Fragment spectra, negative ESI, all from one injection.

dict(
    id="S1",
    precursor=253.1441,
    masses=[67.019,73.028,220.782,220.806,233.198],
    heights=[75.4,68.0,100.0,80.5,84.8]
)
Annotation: Composition C14H21O4-; not identified further. This scan alone may not settle the call. Some main peaks are unassigned, so the spectrum may be mixed.

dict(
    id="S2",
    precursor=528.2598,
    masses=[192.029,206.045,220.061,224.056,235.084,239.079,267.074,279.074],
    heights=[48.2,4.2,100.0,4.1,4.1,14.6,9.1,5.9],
    label=["","C10H8NO4-","C11H10NO4-","C10H10NO5-","","C11H13NO5-•","",""]
)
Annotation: Tentatively COc1cc2c(c(O)c1OCC=C(C)CCC=C(C)CCC=C(C)C)CN(C(CCC(=O)O)C(=O)O)C2=O (C29H39NO8, [M-H]-).
Possible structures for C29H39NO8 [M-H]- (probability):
  56% COc1cc2c(c(O)c1OCC=C(C)CCC=C(C)CCC=C(C)C)CN(C(CCC(=O)O)C(=O)O)C2=O
  44% none of these

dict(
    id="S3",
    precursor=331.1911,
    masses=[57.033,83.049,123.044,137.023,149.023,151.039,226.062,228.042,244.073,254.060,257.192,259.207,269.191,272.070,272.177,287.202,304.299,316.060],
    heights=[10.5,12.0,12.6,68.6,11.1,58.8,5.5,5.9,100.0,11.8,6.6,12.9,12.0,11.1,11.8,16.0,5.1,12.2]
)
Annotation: Composition C20H27O4-; not identified further.

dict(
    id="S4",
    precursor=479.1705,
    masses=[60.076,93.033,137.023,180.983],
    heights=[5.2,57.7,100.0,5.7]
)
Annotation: Composition C27H27O8-; not identified further. This scan alone may not settle the call.

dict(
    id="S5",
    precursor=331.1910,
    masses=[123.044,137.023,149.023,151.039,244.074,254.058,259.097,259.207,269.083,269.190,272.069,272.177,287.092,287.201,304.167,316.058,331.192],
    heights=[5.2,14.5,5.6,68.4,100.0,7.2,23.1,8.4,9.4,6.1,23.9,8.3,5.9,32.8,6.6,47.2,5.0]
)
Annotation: Composition C20H27O4-; not identified further.

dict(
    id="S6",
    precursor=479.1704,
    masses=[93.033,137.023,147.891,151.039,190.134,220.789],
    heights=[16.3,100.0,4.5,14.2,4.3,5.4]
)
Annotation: Likely formula C27H28O8 ([M-H]-, ion C27H27O8-).

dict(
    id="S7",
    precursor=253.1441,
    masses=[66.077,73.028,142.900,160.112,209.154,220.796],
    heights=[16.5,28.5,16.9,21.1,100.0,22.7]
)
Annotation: Likely formula C14H22O4 ([M-H]-, ion C14H21O4-).

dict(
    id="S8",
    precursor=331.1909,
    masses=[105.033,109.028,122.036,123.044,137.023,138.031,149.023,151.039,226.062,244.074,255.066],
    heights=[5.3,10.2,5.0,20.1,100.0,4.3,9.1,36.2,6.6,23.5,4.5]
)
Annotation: Composition C20H27O4-; not identified further.

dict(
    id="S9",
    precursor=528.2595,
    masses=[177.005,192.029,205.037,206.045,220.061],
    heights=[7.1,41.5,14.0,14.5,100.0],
    label=["","","","","C11H10NO4-"]
)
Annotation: Tentatively COc1cc2c(c(O)c1OCC=C(C)CCC=C(C)CCC=C(C)C)CN(C(CCC(=O)O)C(=O)O)C2=O (C29H39NO8, [M-H]-).
Possible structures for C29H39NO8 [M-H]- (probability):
  56% COc1cc2c(c(O)c1OCC=C(C)CCC=C(C)CCC=C(C)C)CN(C(CCC(=O)O)C(=O)O)C2=O
  44% none of these

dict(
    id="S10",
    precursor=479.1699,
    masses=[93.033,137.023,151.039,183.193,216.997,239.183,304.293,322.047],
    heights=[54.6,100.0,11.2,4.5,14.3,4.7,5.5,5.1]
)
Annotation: Likely formula C27H28O8 ([M-H]-, ion C27H27O8-).

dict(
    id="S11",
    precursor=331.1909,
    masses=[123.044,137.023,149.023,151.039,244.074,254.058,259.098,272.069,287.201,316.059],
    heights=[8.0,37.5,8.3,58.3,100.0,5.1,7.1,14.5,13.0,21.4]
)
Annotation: Composition C20H27O4-; not identified further.

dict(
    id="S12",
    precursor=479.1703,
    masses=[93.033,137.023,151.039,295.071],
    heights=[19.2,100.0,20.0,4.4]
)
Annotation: Likely formula C27H28O8 ([M-H]-, ion C27H27O8-).

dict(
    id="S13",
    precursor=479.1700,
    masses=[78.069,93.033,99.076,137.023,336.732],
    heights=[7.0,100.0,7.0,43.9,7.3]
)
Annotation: Composition C27H27O8-; not identified further. This scan alone may not settle the call.

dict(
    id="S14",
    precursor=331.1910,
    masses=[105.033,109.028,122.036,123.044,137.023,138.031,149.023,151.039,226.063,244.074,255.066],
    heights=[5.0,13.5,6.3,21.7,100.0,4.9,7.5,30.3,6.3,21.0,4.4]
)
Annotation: Composition C20H27O4-; not identified further.

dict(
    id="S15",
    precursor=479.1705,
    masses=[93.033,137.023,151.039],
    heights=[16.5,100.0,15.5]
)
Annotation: Likely formula C27H28O8 ([M-H]-, ion C27H27O8-).
